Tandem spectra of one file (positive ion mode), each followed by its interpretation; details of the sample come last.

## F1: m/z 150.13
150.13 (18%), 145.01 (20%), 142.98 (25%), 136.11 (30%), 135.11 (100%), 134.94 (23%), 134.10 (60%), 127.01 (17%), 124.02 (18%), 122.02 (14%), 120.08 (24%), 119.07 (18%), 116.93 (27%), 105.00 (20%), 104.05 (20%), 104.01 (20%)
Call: Best ion formula, uncertain: C10H16N+. RT 61 s.

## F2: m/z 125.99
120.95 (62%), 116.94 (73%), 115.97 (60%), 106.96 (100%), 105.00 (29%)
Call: Likely inorganic or metal-containing ion. (p = 0.65). RT 63 s.

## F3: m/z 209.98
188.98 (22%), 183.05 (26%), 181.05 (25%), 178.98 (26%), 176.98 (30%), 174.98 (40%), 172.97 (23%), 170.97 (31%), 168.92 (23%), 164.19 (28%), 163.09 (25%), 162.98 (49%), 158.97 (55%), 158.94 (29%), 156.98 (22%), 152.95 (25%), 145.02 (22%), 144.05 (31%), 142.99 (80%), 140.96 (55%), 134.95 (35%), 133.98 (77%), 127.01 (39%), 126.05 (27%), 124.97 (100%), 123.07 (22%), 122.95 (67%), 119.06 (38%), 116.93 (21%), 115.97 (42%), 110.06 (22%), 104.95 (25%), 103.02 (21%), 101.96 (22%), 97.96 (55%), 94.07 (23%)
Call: Likely inorganic or metal-containing ion. (p = 0.65). RT 67 s.

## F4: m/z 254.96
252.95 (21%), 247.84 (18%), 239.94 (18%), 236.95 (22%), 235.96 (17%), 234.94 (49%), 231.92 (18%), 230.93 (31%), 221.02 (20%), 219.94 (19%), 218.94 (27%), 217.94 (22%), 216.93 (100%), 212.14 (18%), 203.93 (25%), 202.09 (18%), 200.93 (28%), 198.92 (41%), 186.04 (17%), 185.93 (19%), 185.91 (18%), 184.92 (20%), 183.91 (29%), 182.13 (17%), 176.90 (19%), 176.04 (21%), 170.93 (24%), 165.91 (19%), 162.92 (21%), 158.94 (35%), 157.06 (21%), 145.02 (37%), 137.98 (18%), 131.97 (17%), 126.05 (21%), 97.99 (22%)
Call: Likely inorganic or metal-containing ion. (p = 0.65). RT 71 s.

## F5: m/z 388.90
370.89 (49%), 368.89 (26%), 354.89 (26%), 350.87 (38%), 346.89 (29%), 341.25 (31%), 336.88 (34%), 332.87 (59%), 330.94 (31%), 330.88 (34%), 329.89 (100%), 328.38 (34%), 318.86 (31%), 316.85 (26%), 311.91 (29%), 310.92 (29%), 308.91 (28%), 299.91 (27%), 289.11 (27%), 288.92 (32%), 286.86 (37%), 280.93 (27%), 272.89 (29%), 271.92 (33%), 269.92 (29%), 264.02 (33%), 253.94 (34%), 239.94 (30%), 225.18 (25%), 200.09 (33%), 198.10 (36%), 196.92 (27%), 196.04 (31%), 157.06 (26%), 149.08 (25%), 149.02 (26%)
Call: Likely inorganic or metal-containing ion. (p = 0.65). RT 73 s.

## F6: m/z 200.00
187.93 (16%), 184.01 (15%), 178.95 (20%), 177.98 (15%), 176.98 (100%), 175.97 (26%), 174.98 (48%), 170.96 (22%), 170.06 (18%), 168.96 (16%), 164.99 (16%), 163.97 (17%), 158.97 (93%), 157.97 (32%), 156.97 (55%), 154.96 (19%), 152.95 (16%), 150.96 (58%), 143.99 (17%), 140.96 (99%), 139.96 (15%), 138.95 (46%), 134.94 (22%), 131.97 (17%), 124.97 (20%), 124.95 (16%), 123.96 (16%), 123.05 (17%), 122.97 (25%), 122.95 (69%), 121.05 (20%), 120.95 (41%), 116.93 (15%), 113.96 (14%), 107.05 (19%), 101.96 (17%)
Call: Likely inorganic or metal-containing ion. (p = 0.80). RT 73 s.

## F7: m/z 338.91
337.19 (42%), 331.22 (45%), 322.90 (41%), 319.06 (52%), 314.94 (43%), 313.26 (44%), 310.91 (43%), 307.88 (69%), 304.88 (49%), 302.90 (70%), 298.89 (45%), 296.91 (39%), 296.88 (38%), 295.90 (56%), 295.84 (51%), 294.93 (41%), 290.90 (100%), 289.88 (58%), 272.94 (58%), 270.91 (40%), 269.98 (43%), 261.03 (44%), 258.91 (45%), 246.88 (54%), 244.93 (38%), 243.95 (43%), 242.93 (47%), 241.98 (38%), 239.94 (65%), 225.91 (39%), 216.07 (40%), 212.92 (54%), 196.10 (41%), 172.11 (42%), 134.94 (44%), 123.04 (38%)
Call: Likely inorganic or metal-containing ion. (p = 0.65). RT 77 s.

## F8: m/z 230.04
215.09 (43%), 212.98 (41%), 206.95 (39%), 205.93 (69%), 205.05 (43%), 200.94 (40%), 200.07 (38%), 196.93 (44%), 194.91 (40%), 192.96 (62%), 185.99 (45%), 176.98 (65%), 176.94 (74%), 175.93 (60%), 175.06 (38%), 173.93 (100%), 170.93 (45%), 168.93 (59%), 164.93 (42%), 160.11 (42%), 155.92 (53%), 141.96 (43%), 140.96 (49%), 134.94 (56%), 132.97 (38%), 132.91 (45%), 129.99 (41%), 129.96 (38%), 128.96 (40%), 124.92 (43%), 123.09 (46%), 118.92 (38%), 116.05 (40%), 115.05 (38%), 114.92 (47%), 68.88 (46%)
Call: Likely inorganic or metal-containing ion. (p = 0.65). RT 79 s.

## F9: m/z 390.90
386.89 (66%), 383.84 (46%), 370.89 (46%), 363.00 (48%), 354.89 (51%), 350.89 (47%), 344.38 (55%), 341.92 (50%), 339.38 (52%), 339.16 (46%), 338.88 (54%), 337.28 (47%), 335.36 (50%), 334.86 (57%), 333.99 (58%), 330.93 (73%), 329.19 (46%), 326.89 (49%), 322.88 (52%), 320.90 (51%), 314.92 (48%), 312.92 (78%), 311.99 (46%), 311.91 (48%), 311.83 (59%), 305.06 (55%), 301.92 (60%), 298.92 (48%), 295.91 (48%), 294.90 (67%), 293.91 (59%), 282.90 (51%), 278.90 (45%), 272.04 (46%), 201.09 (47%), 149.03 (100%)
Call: Likely inorganic or metal-containing ion. (p = 0.65). RT 79 s.

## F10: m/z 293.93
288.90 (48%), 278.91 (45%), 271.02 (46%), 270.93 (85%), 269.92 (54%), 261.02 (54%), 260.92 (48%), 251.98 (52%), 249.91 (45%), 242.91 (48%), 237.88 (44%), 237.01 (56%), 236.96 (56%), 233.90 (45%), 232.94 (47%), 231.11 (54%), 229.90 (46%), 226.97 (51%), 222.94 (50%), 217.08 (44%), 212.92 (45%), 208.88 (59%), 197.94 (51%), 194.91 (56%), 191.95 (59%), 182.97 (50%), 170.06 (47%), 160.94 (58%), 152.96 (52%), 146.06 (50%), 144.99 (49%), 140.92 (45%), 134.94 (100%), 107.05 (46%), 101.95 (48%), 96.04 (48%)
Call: Likely inorganic or metal-containing ion. (p = 0.65). RT 81 s.

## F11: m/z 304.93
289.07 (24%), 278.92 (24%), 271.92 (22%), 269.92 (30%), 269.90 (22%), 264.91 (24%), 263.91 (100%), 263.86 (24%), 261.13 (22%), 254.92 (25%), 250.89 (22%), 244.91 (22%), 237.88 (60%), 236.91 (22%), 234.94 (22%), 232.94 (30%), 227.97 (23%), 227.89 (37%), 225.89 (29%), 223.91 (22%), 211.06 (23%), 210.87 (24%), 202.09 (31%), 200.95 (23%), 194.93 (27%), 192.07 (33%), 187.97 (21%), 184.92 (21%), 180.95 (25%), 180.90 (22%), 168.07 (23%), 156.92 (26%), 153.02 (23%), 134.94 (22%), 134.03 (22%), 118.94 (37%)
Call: Likely inorganic or metal-containing ion. (p = 0.65). RT 82 s.

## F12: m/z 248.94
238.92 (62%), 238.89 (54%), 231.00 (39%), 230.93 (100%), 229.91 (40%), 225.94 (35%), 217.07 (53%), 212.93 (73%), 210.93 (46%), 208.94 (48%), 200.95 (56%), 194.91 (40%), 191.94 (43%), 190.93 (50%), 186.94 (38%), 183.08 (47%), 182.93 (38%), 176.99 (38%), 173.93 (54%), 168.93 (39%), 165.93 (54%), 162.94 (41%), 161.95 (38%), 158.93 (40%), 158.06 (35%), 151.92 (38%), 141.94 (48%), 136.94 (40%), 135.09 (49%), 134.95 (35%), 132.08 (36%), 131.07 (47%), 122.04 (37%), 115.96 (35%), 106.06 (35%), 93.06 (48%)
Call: Likely inorganic or metal-containing ion. (p = 0.65). RT 83 s.

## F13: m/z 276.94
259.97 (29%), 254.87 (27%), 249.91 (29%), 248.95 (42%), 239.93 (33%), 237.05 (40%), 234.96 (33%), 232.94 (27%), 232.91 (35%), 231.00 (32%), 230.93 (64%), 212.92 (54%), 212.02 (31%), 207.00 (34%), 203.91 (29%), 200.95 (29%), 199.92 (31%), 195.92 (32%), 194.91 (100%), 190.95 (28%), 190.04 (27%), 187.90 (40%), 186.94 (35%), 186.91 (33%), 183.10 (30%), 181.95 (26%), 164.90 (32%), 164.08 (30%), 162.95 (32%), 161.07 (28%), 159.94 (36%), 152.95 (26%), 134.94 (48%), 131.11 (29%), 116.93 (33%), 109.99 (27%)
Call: Likely inorganic or metal-containing ion. (p = 0.65). RT 84 s.

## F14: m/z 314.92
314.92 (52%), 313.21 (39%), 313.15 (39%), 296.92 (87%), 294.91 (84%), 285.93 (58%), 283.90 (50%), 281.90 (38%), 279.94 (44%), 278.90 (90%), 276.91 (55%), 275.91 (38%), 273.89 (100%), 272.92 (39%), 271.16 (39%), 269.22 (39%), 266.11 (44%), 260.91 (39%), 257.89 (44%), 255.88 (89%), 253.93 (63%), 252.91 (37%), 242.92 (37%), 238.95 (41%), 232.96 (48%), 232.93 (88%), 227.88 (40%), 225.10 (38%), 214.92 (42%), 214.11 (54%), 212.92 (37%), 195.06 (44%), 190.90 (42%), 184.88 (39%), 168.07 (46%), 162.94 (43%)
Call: Likely inorganic or metal-containing ion. (p = 0.65). RT 87 s.

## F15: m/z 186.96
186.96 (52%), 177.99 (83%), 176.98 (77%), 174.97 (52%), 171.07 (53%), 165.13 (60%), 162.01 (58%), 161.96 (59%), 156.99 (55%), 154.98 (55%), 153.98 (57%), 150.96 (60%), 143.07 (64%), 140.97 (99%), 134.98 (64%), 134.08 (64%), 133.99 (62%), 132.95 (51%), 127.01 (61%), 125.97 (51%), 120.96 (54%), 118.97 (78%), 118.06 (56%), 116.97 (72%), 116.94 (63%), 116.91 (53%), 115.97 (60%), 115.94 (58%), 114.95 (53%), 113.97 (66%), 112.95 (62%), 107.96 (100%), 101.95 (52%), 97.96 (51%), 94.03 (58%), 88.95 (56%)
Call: Likely inorganic or metal-containing ion. (p = 0.65). RT 89 s.
